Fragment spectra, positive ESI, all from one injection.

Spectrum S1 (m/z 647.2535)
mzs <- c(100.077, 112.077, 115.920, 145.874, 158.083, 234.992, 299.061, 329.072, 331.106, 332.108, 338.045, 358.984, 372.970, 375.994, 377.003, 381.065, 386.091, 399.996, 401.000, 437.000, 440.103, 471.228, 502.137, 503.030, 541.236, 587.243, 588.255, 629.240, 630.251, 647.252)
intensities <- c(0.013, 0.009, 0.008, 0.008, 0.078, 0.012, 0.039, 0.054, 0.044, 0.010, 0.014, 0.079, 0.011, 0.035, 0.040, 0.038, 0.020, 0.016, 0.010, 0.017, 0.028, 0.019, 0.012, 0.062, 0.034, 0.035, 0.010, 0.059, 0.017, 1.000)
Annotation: Small ions: 112.077 C6H10NO+, 100.077 C5H10NO+. No formula scored well. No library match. It comes off at 162 s.

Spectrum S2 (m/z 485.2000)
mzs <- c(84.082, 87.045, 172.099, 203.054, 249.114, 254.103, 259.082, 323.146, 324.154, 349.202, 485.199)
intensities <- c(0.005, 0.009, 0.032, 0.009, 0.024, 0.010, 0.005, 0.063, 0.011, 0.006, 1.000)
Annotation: Tentative composition C21H34NaO11+. It comes off at 163 s.
Assigned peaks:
203.054: C6H12NaO6+
249.114: C14H17O4+
259.082: C11H15O7+
323.146: C15H24NaO6+
349.202: C20H29O5+
485.199: C21H34NaO11+ (precursor)

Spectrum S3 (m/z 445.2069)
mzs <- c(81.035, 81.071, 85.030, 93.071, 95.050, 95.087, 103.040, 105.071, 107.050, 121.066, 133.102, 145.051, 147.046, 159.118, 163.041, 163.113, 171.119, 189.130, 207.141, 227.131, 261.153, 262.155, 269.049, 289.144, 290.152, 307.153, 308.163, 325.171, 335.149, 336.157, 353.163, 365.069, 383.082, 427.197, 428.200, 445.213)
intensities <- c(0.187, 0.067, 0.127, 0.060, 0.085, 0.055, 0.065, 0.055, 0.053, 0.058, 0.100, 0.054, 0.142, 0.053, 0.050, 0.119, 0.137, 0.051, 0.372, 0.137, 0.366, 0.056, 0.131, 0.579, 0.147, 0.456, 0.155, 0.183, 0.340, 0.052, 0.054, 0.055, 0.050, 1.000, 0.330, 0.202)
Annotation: Neutral losses: H2O to 427.197. Small ions: 133.102 C10H13+, 121.066 C8H9O+, 107.050 C7H7O+, 105.071 C8H9+, 103.040 C4H7O3+, 95.050 C6H7O+, 81.071 C6H9+. Ranked ion formulas (unconfirmed): C23H30FN4O2S+ (score 0.11, explains 90%). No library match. It comes off at 164 s.

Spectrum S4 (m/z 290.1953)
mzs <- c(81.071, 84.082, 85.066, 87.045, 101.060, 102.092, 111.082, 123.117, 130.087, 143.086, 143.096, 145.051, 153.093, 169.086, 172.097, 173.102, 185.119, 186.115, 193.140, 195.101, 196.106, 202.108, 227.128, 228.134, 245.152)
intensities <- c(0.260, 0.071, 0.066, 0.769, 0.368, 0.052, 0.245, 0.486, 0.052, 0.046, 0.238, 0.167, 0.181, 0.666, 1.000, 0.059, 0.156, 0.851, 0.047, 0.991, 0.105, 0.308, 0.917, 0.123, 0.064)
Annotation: Tentative composition C14H28NO5+. It comes off at 174 s.
Assigned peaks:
81.071: C6H9+
85.066: C5H9O+
87.045: C4H7O2+
101.060: C5H9O2+
123.117: C9H15+
143.086: C11H11+
145.051: C6H9O4+
172.097: C8H14NO3+
195.101: C11H15O3+ (loss of C3H13NO2)
202.108: C9H16NO4+ (loss of C5H12O)
227.128: C12H19O4+ (loss of C2H9NO)

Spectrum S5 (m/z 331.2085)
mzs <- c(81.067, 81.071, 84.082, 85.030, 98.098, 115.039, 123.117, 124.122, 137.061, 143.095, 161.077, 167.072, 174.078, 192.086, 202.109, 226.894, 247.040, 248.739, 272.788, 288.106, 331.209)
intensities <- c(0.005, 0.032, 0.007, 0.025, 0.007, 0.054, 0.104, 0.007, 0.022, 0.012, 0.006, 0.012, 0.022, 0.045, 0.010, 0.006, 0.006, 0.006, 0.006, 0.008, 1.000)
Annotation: C15H32NaO6+; most likely C15H32O6 as [M+Na]+. No structure assigned. Another ion of the same compound would help confirm this. It comes off at 174 s.
Assigned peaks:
115.039: C5H7O3+
123.117: C9H15+
137.061: C8H9O2+
331.209: C15H32NaO6+ (precursor)

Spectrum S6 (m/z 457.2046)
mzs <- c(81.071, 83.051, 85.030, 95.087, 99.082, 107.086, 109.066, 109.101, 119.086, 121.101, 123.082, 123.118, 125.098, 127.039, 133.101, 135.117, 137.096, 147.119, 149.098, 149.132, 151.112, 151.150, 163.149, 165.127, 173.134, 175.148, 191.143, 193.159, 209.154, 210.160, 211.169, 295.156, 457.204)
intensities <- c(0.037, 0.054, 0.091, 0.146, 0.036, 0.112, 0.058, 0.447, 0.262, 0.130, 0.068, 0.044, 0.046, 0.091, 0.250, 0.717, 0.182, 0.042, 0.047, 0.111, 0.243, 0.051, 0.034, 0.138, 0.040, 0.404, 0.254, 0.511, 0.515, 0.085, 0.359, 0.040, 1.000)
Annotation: Neutral losses: C12H20O10 to 133.101. Small ions: 149.132 C11H17+, 135.117 C10H15+, 133.101 C10H13+, 119.086 C9H11+, 109.101 C8H13+, 107.086 C8H11+, 99.082 C6H11O+. Ranked ion formulas (unconfirmed): C20H34NaO10+ (score 0.30, explains 90%); C22H33O10+ (score 0.14, explains 87%). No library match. It comes off at 176 s.

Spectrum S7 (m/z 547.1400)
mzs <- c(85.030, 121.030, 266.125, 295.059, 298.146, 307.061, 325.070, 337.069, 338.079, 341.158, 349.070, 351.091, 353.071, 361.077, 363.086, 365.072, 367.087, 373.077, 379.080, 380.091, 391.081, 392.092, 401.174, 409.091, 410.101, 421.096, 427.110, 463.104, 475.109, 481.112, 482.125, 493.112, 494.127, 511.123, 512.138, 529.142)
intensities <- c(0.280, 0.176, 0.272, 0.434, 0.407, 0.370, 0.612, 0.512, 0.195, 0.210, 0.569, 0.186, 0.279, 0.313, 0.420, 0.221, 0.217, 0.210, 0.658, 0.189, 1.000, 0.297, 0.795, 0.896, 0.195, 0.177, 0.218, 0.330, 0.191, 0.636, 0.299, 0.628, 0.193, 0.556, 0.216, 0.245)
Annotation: Neutral losses: 3 H2O to 493.112. No formula scored well. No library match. It comes off at 178 s.

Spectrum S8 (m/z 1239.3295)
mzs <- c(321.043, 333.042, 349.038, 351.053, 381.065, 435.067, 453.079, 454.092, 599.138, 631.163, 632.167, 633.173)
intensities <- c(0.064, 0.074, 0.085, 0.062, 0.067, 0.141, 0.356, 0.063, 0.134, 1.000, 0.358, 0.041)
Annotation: Tentative composition C56H64NaO30+. Much of the strong signal is not assigned to this ion. It comes off at 184 s.

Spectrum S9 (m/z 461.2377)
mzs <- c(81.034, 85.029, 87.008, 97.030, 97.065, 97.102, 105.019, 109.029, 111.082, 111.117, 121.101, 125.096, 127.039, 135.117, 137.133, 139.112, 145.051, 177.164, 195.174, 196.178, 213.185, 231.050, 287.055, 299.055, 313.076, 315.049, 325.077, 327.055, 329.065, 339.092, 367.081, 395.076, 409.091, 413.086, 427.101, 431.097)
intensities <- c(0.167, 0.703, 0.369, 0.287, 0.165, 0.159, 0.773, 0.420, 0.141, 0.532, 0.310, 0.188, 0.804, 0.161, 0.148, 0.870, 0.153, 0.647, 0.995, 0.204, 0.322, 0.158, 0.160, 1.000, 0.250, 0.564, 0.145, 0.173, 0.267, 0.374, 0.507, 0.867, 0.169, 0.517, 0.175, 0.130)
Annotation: C22H37O10+; most likely C22H36O10 as [M+H]+. No structure assigned. It comes off at 186 s.
Candidates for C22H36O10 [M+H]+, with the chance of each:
CC(CCC1C(C)CC(=O)CC1(C)C)OC1OC(COC(=O)CC(=O)O)C(O)C(O)C1O (in silico) (0.10)
other (0.90)
Assigned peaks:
81.034: C5H5O+
85.029: C4H5O2+
87.008: C3H3O3+
97.065: C6H9O+
97.102: C7H13+
105.019: C3H5O4+
109.029: C6H5O2+
111.117: C8H15+
125.096: C8H13O+
127.039: C6H7O3+
135.117: C10H15+
137.133: C10H17+
139.112: C9H15O+
177.164: C13H21+
195.174: C13H23O+
213.185: C13H25O2+
231.050: C9H11O7+

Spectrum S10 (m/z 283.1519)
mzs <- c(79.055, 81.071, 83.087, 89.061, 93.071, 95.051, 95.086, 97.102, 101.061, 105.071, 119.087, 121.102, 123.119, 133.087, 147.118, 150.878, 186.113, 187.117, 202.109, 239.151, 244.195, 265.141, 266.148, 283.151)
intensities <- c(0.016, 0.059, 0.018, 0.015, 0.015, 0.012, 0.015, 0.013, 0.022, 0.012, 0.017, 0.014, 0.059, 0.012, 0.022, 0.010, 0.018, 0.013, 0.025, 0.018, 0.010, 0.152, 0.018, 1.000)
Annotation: C13H24NaO5+; most likely C13H24O5 as [M+Na]+. No structure assigned. This scan alone may not settle the call. It comes off at 188 s.
Assigned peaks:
79.055: C6H7+
83.087: C6H11+
93.071: C7H9+
95.086: C7H11+
97.102: C7H13+
101.061: C5H9O2+
105.071: C8H9+
119.087: C9H11+
147.118: C11H15+
265.141: C13H22NaO4+ (loss of H2O)
283.151: C13H24NaO5+ (precursor)

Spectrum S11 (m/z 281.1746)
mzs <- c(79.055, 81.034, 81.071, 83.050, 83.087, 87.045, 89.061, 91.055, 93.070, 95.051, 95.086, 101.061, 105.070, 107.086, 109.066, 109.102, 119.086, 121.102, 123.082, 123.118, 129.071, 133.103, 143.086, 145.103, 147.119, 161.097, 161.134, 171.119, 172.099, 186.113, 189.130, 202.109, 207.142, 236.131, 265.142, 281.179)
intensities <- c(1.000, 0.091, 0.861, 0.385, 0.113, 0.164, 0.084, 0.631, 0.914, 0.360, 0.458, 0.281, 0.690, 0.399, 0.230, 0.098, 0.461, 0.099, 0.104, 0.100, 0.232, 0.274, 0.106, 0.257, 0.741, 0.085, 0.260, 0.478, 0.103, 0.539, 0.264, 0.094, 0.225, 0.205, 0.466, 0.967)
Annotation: Small ions: 123.118 C9H15+, 119.086 C9H11+, 109.102 C8H13+, 107.086 C8H11+, 105.070 C8H9+, 95.086 C7H11+, 93.070 C7H9+, 91.055 C7H7+, 87.045 C4H7O2+, 83.087 C6H11+, 83.050 C5H7O+, 81.071 C6H9+, 81.034 C5H5O+, 79.055 C6H7+. Ranked ion formulas (unconfirmed): C16H25O4+ (score 0.39, explains 52%). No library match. It comes off at 191 s.

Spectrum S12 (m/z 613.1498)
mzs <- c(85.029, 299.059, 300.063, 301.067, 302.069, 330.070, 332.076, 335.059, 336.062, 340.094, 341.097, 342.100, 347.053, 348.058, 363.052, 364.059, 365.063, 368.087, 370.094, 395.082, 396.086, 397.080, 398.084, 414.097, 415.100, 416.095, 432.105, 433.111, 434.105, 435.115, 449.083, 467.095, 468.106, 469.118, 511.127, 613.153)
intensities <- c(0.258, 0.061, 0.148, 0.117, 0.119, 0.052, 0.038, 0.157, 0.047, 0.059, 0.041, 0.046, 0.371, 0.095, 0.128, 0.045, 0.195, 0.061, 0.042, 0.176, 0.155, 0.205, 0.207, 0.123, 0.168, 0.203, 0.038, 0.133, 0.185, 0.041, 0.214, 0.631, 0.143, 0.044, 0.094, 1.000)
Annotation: C28H30NaO14+; most likely C28H30O14 as [M+Na]+. No structure assigned. It comes off at 192 s.
Assigned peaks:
85.029: C4H5O2+
299.059: C7H16NaO11+
335.059: C10H16NaO11+
347.053: C18H12NaO6+
365.063: C18H14NaO7+
396.086: C21H16O8+•
415.100: C19H20NaO9+
433.111: C19H22NaO10+
467.095: C22H20NaO10+
511.127: C26H23O11+
613.153: C28H30NaO14+ (precursor)

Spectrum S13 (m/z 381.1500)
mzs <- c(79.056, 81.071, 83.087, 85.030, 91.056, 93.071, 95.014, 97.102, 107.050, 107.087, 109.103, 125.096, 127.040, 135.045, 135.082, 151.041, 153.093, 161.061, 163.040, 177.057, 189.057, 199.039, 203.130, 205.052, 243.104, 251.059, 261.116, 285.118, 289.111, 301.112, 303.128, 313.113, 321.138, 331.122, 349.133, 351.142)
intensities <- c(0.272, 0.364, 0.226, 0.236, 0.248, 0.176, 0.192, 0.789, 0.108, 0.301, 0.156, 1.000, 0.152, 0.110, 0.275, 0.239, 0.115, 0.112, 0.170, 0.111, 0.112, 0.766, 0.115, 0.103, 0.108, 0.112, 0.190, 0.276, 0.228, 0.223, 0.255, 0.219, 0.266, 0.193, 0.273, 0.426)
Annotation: Small ions: 127.040 C6H7O3+, 107.050 C7H7O+, 97.102 C7H13+, 81.071 C6H9+. No formula scored well. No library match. It comes off at 192 s.

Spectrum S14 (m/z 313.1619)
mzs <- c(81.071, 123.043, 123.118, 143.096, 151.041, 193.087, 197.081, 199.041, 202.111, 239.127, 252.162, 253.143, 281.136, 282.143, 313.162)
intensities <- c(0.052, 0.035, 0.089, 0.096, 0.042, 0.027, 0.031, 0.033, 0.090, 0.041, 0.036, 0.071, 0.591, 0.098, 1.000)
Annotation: Tentative composition C14H26NaO6+. It comes off at 202 s.
Assigned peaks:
81.071: C6H9+
123.043: C5H8NaO2+
193.087: C11H13O3+
281.136: C13H22NaO5+ (loss of CH4O)
313.162: C14H26NaO6+ (precursor)

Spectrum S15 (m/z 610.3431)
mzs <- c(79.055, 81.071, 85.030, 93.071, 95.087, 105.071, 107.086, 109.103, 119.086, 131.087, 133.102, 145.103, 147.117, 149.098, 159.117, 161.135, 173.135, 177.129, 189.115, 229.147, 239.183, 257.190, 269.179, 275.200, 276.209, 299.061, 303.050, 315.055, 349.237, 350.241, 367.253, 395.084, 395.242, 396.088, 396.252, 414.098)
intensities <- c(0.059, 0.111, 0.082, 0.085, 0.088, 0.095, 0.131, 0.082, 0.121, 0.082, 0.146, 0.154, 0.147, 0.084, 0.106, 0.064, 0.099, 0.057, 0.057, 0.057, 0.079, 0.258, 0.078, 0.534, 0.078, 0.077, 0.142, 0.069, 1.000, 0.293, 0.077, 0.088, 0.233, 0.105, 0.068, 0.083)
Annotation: Small ions: 159.117 C12H15+, 147.117 C11H15+, 133.102 C10H13+, 119.086 C9H11+, 107.086 C8H11+, 79.055 C6H7+. No formula scored well. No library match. It comes off at 205 s.

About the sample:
Organism: Zea mays
Instrument: Q-Exactive
Sample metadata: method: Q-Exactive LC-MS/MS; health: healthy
Project: 3D-Maize I
Tags: Maize, Metabolomics, LC-MS/MS
Repository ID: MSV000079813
